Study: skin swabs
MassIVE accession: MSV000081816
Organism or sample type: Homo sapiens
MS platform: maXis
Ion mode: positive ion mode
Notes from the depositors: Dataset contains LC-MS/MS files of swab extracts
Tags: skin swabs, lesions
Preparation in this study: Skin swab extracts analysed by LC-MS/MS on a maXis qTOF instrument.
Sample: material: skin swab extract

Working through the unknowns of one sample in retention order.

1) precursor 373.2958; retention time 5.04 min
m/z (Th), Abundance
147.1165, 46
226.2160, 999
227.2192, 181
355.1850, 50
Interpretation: Formula candidates: C22H37N4O+ (53% of fragment height).

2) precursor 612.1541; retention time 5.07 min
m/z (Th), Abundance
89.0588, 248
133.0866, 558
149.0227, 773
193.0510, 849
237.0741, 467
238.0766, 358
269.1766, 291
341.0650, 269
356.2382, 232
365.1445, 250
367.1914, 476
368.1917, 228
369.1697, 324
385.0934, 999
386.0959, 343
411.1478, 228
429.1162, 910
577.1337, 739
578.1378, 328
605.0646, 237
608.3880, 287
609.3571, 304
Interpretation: By mass alone: 89.0588 C4H9O2+. Possible markers: 89.0588 (polyethylene glycol unit).

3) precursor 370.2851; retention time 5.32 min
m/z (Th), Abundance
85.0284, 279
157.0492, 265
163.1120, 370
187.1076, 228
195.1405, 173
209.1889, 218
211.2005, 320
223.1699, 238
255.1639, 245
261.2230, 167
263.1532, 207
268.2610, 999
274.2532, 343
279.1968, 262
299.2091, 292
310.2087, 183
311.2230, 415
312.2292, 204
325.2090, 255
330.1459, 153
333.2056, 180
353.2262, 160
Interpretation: Formula candidates: C23H36N3O+ (64% of fragment height).

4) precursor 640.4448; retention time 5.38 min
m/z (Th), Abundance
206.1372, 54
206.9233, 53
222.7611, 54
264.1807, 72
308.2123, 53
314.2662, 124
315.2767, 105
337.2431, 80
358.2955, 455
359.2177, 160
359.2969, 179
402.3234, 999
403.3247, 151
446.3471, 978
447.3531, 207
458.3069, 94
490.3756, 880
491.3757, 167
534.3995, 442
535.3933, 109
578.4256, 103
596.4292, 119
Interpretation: Formula candidates: C35H62NO9+ (93% of fragment height).

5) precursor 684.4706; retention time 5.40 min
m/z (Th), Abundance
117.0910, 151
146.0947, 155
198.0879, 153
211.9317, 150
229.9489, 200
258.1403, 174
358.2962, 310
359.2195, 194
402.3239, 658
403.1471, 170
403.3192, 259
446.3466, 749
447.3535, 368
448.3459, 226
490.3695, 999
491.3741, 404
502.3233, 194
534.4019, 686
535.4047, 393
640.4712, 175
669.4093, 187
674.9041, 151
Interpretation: Formula candidates: C37H66NO10+ (85% of fragment height).

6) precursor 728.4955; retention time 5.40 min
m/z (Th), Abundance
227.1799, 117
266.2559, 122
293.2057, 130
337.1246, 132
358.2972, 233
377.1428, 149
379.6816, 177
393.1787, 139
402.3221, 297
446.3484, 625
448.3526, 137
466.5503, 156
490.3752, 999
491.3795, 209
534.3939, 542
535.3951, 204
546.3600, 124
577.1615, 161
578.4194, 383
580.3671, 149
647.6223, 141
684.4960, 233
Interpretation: Formula candidates: C39H70NO11+ (80% of fragment height).

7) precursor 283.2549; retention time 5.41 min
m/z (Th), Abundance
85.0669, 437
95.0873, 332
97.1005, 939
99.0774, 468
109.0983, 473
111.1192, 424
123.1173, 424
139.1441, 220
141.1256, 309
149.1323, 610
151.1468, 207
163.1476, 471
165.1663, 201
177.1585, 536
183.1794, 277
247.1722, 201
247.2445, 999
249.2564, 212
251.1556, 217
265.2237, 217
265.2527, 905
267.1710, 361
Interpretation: Not annotated.

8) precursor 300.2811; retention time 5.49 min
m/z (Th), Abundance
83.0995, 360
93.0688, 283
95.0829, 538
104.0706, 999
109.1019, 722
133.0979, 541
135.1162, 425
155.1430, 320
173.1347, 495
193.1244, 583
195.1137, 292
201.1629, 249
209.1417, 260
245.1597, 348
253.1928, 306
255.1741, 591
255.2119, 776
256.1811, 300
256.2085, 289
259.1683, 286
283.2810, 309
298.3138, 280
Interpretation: No confident match or formula.

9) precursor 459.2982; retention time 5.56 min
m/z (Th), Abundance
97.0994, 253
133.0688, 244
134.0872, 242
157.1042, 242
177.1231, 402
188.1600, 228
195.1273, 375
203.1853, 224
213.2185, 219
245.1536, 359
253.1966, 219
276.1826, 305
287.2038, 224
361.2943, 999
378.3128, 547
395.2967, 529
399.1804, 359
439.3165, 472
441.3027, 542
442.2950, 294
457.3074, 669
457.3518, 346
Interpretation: By mass alone: 97.0994 C7H13+.

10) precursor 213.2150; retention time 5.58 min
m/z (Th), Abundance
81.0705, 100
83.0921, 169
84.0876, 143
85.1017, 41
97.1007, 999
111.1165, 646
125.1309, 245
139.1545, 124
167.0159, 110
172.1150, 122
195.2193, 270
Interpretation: No confident match or formula.

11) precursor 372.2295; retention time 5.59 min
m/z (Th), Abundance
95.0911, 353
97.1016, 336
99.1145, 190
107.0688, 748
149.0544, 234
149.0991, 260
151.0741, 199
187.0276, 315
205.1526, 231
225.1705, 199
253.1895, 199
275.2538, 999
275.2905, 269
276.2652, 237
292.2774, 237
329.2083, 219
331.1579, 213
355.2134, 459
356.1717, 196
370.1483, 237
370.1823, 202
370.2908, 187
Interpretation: By mass alone: 107.0688 C4H11O3+, 97.1016 C7H13+.

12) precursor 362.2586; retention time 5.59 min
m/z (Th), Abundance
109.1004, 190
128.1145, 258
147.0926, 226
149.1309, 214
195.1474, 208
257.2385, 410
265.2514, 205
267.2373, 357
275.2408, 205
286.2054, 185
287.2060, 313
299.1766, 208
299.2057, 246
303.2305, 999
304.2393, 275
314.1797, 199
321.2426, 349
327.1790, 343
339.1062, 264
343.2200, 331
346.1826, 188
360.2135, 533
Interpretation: Unknown.

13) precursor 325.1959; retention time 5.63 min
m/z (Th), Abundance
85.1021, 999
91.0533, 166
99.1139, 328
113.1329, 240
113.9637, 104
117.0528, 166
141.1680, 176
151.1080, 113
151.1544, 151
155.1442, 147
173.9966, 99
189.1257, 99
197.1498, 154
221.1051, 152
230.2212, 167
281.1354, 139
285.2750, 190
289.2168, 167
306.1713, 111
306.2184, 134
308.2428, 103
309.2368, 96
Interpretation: Losses from the precursor: HCl to 289.2168. By mass alone: 117.0528 C5H9O3+, 113.1329 C8H17+, 85.1021 C6H13+.

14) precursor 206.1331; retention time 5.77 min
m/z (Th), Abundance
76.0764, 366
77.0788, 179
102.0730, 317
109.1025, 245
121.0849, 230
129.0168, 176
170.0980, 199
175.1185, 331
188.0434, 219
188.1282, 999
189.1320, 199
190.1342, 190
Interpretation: By mass alone: 76.0764 C3H10NO+.

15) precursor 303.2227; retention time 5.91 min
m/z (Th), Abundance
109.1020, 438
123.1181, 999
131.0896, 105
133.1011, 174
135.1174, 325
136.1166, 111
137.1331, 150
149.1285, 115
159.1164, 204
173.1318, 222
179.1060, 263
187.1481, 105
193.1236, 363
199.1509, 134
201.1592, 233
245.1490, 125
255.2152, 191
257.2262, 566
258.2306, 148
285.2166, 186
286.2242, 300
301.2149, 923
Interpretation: By mass alone: 137.1331 C10H17+, 123.1181 C9H15+, 109.1020 C8H13+.
